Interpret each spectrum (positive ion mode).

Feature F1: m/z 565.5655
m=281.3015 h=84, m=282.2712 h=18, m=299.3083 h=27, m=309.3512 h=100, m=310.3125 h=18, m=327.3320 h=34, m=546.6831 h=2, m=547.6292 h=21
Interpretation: Best ion formula, uncertain: C36H73N2O2+. Much of the strong signal is not assigned to this ion. RT 23.2 min.

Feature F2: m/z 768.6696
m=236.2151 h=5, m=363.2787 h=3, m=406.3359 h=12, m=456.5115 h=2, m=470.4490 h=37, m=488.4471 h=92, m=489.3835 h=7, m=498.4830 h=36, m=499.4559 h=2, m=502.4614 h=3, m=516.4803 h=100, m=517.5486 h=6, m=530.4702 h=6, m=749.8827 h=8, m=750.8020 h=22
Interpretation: Ion formula C46H90NO7+; adduct and structure open. This scan alone may not settle the call. RT 23.4 min.

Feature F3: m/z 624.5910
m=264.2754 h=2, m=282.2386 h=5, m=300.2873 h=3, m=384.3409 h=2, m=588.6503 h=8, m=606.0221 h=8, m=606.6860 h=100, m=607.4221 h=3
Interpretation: Best ion formula, uncertain: C39H78NO4+. RT 23.5 min.

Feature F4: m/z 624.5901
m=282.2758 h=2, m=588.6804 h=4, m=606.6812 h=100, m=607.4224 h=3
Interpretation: Best ion formula, uncertain: C39H78NO4+. Much of the strong signal is not assigned to this ion. RT 23.3 min.

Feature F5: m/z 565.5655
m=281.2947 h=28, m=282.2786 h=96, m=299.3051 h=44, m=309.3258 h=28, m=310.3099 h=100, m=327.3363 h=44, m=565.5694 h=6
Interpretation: [M+H]+ of C36H72N2O2; probably N-[2-(hexadecanoylamino)ethyl]octadecanamide, CCCCCCCCCCCCCCCCCC(=O)NCCNC(=O)CCCCCCCCCCCCCCC or a near isomer. Class: Fatty Acyls. RT 23.2 min.
Peak assignments: 281.2947 = C18H37N2+; 282.2786 = C18H36NO+; 299.3051 = C18H39N2O+; 309.3258 = C20H41N2+; 310.3099 = C20H40NO+; 327.3363 = C20H43N2O+; 565.5694 = C36H73N2O2+ (precursor)
Structure candidates for C36H72N2O2 [M+H]+, most likely first: N-[2-(hexadecanoylamino)ethyl]octadecanamide, CCCCCCCCCCCCCCCCCC(=O)NCCNC(=O)CCCCCCCCCCCCCCC 0.73; not listed 0.27

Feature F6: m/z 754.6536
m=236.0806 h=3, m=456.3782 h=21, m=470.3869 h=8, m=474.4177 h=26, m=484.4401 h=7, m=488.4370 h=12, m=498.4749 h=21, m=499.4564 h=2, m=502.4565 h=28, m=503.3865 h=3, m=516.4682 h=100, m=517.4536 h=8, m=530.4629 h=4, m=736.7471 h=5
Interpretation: Ion formula C45H88NO7+; adduct and structure open. This scan alone may not settle the call. RT 23.3 min.

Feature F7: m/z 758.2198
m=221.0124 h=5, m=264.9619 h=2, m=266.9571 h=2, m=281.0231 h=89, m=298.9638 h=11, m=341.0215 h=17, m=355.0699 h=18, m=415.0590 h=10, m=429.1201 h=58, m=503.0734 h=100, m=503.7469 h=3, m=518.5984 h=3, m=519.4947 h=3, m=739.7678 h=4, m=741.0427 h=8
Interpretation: Reads as siloxane background ion. This scan alone may not settle the call. RT 23.2 min.

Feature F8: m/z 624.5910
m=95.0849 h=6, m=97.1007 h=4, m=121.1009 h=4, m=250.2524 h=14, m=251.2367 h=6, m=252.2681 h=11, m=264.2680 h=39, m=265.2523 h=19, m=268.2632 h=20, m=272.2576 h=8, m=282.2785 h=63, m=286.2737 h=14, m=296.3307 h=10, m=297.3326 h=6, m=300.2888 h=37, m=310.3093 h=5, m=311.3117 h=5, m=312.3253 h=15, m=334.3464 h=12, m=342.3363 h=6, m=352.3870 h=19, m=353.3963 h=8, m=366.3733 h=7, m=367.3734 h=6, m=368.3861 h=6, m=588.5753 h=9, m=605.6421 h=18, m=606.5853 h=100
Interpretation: Ion formula C39H78NO4+; adduct and structure open. RT 23.5 min.
Peak assignments: 95.0849 = C7H11+; 97.1007 = C7H13+; 121.1009 = C9H13+; 250.2524 = C17H32N+; 251.2367 = C17H31O+; 252.2681 = C17H34N+; 264.2680 = C18H34N+; 265.2523 = C18H33O+; 268.2632 = C17H34NO+; 272.2576 = C16H34NO2+; 282.2785 = C18H36NO+; 286.2737 = C17H36NO2+; 296.3307 = C20H42N+; 300.2888 = C18H38NO2+; 310.3093 = C20H40NO+; 312.3253 = C20H42NO+; 334.3464 = C23H44N+; 342.3363 = C21H44NO2+; 366.3733 = C24H48NO+

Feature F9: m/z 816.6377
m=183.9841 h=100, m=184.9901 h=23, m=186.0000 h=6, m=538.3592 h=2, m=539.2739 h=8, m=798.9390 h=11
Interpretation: Best ion formula, uncertain: C46H89NO8P+. What was isolated is the M+2 isotope of that ion. RT 23.0 min.

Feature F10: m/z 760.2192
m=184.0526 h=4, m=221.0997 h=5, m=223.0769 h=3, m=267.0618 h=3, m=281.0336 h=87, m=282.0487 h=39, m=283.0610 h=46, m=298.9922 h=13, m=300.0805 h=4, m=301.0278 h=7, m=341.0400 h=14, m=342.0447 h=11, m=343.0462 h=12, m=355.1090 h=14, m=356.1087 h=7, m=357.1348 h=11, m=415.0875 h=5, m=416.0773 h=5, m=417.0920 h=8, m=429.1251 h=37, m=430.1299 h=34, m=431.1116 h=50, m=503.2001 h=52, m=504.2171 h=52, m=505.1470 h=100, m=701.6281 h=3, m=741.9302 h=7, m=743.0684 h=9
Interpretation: Reads as siloxane background ion. This scan alone may not settle the call. RT 23.0 min.

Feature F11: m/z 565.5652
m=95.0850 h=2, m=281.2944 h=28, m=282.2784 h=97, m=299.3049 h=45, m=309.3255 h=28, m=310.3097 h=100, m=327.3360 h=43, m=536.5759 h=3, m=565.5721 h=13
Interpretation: [M+H]+ of C36H72N2O2; probably N-[2-(hexadecanoylamino)ethyl]octadecanamide, CCCCCCCCCCCCCCCCCC(=O)NCCNC(=O)CCCCCCCCCCCCCCC or a near isomer. Class: Fatty Acyls. RT 23.3 min.
Peak assignments: 281.2944 = C18H37N2+; 282.2784 = C18H36NO+; 299.3049 = C18H39N2O+; 309.3255 = C20H41N2+; 310.3097 = C20H40NO+; 327.3360 = C20H43N2O+
Structure candidates for C36H72N2O2 [M+H]+, most likely first: N-[2-(hexadecanoylamino)ethyl]octadecanamide, CCCCCCCCCCCCCCCCCC(=O)NCCNC(=O)CCCCCCCCCCCCCCC 0.73; not listed 0.27

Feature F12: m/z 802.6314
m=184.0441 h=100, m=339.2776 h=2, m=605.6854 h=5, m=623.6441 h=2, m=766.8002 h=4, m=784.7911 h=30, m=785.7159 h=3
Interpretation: Best ion formula, uncertain: C45H89NO8P+. This scan alone may not settle the call. RT 23.1 min.

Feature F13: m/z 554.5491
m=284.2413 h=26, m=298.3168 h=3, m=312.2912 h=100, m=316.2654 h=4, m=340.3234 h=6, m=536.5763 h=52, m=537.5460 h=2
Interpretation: Ion formula C35H72NO3+; adduct and structure open. This scan alone may not settle the call. RT 23.3 min.

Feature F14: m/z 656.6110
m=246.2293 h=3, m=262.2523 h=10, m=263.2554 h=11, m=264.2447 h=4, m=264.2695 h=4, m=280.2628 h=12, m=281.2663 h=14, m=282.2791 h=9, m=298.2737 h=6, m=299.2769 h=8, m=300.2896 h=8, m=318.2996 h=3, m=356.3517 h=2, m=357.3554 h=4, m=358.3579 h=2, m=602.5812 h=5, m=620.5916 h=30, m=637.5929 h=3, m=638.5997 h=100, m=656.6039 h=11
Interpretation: Precursor loses H2O to 638.5997, 2 H2O to 620.5916. RT 23.4 min.

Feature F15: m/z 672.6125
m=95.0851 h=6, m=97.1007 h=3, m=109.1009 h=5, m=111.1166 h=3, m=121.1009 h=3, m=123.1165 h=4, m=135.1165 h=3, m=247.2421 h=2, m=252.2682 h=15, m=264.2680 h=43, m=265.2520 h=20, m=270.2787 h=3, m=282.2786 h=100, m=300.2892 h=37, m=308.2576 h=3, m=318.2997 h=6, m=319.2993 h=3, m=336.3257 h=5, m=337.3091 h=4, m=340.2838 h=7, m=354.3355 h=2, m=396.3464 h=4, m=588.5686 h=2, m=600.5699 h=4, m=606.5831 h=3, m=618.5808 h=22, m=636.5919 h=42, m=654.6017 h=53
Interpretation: A weak lead: Cer 40:0;O5, C40H81NO6, [M+H]+. RT 23.1 min.
Peak assignments: 95.0851 = C7H11+; 109.1009 = C8H13+; 252.2682 = C17H34N+; 264.2680 = C18H34N+; 265.2520 = C18H33O+; 282.2786 = C18H36NO+; 300.2892 = C18H38NO2+; 318.2997 = C18H40NO3+; 336.3257 = C22H42NO+; 340.2838 = C20H38NO3+; 618.5808 = C40H76NO3+ (3 H2O lost); 636.5919 = C40H78NO4+ (2 H2O lost); 654.6017 = C40H80NO5+ (H2O lost)

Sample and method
Source given for the study: soil microbial community
Mass spectrometer: LTQ Orbitrap Velos Pro
Treatment: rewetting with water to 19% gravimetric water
Material: arid grassland soil
Method: LC-MS/MS positive mode, reversed-phase lipidomics
Time: 10 min after wet-up
Title: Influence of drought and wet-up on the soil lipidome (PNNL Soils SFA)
